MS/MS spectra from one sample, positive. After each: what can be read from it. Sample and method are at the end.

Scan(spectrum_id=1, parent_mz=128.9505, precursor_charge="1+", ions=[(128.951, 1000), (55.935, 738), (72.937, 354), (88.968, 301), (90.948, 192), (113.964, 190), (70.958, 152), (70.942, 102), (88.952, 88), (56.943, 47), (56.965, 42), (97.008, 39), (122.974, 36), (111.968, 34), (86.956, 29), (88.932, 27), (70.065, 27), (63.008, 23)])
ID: Reads as inorganic or metal-containing ion. Confidence 0.80. Retention 16 s.

Scan(spectrum_id=2, parent_mz=202.1799, precursor_charge="1+", ions=[(202.180, 1000, "C11H24NO2+ precursor"), (102.091, 539, "C5H12NO+"), (62.060, 190, "C2H8NO+"), (171.094, 44)])
ID: Tentatively 4-Hydroxy-1-(2-hydroxyethyl)-2,2,6,6-tetramethylpiperidine, CC1(C)CC(O)CC(C)(C)N1CCO (C11H23NO2, [M+H]+). Confidence 0.52. Retention 17 s.
Candidates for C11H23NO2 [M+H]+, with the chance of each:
- 4-Hydroxy-1-(2-hydroxyethyl)-2,2,6,6-tetramethylpiperidine, CC1(C)CC(O)CC(C)(C)N1CCO: 0.52
- other: 0.48

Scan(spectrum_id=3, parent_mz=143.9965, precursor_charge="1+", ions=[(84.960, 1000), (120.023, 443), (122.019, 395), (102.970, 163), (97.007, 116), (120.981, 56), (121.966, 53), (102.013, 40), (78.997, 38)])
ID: Reads as inorganic or metal-containing ion. This scan alone may not settle the call. Confidence 0.76. Retention 82 s.

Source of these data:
Acquired on: Q Exactive
Run type: blank
Method: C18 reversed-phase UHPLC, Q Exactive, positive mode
Data set: SEED - Rat Cecum
